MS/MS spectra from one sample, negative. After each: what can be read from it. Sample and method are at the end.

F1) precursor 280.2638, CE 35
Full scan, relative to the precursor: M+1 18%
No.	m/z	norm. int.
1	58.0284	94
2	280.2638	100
Best ion formula, uncertain: C18H34NO-. Retention time: 161 s.

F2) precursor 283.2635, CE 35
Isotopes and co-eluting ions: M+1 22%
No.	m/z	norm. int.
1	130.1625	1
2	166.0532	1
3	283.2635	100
Ion formula C18H35O2-; adduct and structure open. A better scan would help confirm this. Retention time: 164 s.

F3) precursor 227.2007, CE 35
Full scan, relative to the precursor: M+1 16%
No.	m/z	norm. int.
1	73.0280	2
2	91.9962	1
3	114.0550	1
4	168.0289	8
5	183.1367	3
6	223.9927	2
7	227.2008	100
Best ion formula, uncertain: C14H27O2-. A better scan would help confirm this. Retention time: 164 s.

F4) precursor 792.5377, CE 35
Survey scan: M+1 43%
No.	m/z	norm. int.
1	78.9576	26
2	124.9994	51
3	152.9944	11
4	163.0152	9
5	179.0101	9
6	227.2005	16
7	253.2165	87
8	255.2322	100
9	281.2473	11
[M-H]- of C41H80NO11P; a weak lead is CCCCCCCCCCCCCCCC(=O)OCC(COP(=O)(O)OCCNC(=O)OCCOC)OC(=O)CCCCCCCCCCCCCCC or something close to it. Confidence 0.51. Retention time: 167 s.
Peak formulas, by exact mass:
253.2165 = C16H29O2-
255.2322 = C16H31O2-
281.2473 = C18H33O2-
Possible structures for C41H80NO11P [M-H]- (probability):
CCCCCCCCCCCCCCCC(=O)OCC(COP(=O)(O)OCCNC(=O)OCCOC)OC(=O)CCCCCCCCCCCCCCC: 51%
something else: 49%

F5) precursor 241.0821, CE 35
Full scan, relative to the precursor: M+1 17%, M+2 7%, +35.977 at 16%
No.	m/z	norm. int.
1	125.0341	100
Likely Thymidine, Cc1cn(C2CC(O)C(CO)O2)c(=O)[nH]c1=O (C10H14N2O5, [M-H]-). Retention time: 170 s.

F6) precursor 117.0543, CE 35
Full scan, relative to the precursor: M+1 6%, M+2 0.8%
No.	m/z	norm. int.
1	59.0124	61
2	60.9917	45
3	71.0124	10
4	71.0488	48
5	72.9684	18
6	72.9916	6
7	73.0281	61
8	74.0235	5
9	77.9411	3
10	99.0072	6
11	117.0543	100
Losses from the precursor: CH2O2 to 71.0488, C2H6O to 71.0124, C4H8 to 60.9917. Retention time: 170 s.

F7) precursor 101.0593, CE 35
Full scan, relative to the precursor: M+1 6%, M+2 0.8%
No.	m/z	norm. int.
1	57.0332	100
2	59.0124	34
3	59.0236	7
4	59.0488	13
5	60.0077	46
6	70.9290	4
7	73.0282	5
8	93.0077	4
Losses from the precursor: C2H2O to 59.0488, C3H6 to 59.0124. Retention time: 173 s.

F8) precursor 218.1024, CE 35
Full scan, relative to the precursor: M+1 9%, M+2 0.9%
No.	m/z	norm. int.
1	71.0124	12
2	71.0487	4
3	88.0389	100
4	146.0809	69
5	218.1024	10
Ion formula C9H16NO5-; adduct and structure open. Retention time: 173 s.

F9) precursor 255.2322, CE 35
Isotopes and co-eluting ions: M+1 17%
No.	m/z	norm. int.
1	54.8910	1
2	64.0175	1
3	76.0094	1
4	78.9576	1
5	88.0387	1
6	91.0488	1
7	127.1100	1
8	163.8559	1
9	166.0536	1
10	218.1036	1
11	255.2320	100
Best ion formula, uncertain: C16H31O2-. Retention time: 176 s.

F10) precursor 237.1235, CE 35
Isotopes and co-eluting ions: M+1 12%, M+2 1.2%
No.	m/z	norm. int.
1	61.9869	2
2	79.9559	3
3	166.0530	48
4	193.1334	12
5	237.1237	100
Best ion formula, uncertain: C12H17N2O3-. A better scan would help confirm this. Retention time: 176 s.

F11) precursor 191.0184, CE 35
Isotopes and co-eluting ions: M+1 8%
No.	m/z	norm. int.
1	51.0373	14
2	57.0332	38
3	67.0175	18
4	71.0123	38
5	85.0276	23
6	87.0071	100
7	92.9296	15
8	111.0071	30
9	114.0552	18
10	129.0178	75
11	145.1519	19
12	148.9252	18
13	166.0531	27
C6H7O7-; most likely C6H8O7 as [M-H]-. No structure assigned. Much of the strong signal is not assigned to this ion. Retention time: 179 s.

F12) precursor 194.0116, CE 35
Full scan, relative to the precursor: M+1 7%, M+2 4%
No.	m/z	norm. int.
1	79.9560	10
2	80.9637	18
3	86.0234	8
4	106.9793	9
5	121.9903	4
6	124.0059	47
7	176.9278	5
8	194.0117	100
C5H8NO5S-; most likely C5H9NO5S as [M-H]-. No structure assigned. Retention time: 180 s.

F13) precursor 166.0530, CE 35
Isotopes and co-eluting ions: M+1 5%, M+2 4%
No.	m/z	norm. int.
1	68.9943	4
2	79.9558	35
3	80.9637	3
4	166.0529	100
Likely inorganic or metal-containing ion. A better scan would help confirm this. Confidence 0.78. Retention time: 183 s.

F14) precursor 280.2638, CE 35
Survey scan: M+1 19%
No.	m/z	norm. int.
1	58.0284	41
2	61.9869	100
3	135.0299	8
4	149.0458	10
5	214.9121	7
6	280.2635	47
Ion formula C18H34NO-; adduct and structure open. A better scan would help confirm this. Much of the strong signal is not assigned to this ion. Retention time: 186 s.

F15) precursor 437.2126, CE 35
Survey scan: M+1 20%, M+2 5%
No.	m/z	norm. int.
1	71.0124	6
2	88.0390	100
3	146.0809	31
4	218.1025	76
Ion formula C18H33N2O10-; adduct and structure open. Retention time: 186 s.

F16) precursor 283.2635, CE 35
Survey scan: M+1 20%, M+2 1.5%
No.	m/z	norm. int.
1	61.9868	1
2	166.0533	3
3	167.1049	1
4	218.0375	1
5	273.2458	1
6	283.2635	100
Ion formula C18H35O2-; adduct and structure open. Retention time: 189 s.

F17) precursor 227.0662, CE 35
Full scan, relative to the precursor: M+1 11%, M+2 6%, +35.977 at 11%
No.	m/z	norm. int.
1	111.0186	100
Likely deoxyuridine, O=c1ccn(C2CC(O)C(CO)O2)c(=O)[nH]1 (C9H12N2O5, [M-H]-). Retention time: 192 s.

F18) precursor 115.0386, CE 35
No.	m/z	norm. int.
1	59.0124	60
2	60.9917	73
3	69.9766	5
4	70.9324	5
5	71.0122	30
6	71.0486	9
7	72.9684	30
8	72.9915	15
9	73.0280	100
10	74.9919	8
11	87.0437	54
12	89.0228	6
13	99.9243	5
Losses from the precursor: CO to 87.0437, C2H2O to 73.0280. The spectrum may be mixed. Retention time: 195 s.

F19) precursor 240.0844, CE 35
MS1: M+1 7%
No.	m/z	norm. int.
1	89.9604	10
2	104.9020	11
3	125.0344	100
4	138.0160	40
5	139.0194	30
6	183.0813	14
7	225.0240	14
Ion formula C9H15NNaO5-; adduct and structure open. This ion alone may not settle the call. Retention time: 195 s.

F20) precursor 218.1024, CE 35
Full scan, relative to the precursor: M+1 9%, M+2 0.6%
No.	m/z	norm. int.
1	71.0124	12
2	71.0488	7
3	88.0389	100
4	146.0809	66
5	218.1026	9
C9H17NO5, seen as [M-H]-; assigned to pantothenic acid, CC(C)(CO)C(O)C(=O)NCCC(=O)O. Retention time: 198 s.

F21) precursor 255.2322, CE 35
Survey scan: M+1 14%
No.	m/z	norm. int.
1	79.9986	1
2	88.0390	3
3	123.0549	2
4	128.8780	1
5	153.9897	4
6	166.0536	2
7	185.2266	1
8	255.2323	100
Ion formula C16H31O2-; adduct and structure open. Retention time: 201 s.

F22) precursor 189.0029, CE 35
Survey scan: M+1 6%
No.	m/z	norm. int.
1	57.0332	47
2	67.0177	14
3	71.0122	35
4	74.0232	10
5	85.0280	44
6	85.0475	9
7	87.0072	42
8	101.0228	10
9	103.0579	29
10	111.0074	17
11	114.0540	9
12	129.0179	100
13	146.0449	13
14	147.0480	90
Best ion formula, uncertain: C6H5O7-. A better scan would help confirm this. Retention time: 205 s.

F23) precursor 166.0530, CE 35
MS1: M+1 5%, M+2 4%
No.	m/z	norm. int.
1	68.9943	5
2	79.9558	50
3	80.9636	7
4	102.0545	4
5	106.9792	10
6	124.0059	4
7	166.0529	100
Likely inorganic or metal-containing ion. A better scan would help confirm this. Confidence 0.78. Retention time: 208 s.

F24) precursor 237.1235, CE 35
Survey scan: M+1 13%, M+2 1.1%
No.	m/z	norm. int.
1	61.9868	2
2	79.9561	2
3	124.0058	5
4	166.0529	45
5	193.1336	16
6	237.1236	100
Best ion formula, uncertain: C12H17N2O3-. A better scan would help confirm this. Retention time: 208 s.

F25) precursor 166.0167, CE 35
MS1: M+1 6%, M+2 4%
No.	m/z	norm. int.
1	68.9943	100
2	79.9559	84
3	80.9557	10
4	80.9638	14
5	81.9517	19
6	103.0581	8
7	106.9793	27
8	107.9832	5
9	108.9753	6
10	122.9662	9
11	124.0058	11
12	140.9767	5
Likely inorganic or metal-containing ion. Confidence 0.80. Retention time: 211 s.

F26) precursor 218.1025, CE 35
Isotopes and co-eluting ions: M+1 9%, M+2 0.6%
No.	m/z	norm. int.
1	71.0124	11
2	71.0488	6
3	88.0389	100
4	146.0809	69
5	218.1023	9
C9H17NO5, seen as [M-H]-; assigned to pantothenic acid, CC(C)(CO)C(O)C(=O)NCCC(=O)O. Retention time: 224 s.

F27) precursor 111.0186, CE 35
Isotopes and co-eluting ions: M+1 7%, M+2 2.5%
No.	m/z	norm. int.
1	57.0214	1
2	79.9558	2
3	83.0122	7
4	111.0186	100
Likely inorganic or metal-containing ion. A better scan would help confirm this. Confidence 0.78. Retention time: 224 s.

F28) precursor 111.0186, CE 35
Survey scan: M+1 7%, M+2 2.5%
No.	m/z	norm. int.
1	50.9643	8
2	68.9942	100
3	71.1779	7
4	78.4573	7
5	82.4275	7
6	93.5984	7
Likely inorganic or metal-containing ion. A better scan would help confirm this. Confidence 0.78. Retention time: 224 s.

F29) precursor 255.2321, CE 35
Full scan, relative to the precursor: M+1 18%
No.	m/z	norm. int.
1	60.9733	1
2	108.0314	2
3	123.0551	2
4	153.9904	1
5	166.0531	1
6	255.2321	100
C16H31O2-; most likely C16H32O2 as [M-H]-. No structure assigned. Retention time: 227 s.

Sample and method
Source: Mus musculus
Acquired on: Thermo Q Exactive Orbitrap
Genotype: wild type dam
Material: fetal brain
Health: normal pregnancy (euglycemic)
Treatment: 13C-glucose infusion of dam for 3 hours
Time: embryonic day 15
Dataset: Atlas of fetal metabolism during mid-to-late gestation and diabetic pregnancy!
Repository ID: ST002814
